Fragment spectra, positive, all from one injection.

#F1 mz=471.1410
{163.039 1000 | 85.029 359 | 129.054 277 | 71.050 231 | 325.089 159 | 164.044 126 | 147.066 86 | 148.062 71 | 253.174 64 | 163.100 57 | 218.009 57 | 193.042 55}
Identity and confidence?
Reads as metal adduct ion. RT 342 s.

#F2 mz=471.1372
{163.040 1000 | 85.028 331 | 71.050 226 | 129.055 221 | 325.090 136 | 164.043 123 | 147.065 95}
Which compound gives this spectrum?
Reads as metal adduct ion. RT 357 s.

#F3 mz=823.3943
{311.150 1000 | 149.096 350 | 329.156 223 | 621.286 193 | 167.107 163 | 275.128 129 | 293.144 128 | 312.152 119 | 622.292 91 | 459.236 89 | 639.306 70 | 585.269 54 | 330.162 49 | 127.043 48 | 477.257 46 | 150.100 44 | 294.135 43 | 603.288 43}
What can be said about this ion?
Assigned ions: 639.306 C25H51O18+, 585.269 C25H45O15+, 311.150 C16H23O6+, 275.128 C16H19O4+, 167.107 C10H15O2+, 149.096 C10H13O+. Tentative composition C38H63O19+. RT 499 s.

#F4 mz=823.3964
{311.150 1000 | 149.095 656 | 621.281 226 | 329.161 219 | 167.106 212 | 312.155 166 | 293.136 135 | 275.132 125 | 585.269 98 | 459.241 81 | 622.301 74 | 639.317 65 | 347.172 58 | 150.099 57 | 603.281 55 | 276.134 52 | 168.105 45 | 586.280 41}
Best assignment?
Peaks explained: 621.281 C28H45O15+, 585.269 C25H45O15+, 329.161 C16H25O7+, 311.150 C16H23O6+, 167.106 C10H15O2+, 149.095 C10H13O+. Tentative composition C38H63O19+. RT 500 s.

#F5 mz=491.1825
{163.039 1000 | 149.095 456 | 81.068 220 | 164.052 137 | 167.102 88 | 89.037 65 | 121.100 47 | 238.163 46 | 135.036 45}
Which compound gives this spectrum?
Fragment formulas: 167.102 C5H15N2O4+, 163.039 C9H7O3+, 149.095 C10H13O+, 81.068 C6H9+. Tentative composition C27H27N2O7+. RT 531 s.

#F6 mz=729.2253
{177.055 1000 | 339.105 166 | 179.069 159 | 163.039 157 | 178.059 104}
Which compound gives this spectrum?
Tentative composition C32H41O19+. RT 580 s.

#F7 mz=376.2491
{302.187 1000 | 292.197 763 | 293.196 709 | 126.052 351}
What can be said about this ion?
Tentative composition C22H34NO4+. This scan alone may not settle the call. RT 768 s.

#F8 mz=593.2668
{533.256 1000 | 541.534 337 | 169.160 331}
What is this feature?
Tentative composition C32H42NaO9+. This scan alone may not settle the call. RT 1296 s.

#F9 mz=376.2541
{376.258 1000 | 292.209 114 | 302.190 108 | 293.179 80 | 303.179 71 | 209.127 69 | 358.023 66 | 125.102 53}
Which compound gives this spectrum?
Ion formula C21H34N3O3+; adduct and structure open. This scan alone may not settle the call. RT 1431 s.

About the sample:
Sample origin: Eremophila youngii
Mass spectrometer: micrOTOF-Q II
Study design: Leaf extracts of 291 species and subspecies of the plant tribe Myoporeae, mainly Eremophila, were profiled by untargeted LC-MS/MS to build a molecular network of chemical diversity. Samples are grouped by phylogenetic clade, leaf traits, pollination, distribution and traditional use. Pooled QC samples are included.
Sample metadata: setting: eremean; material: leaf extract; phylogenetic clade: h3
Data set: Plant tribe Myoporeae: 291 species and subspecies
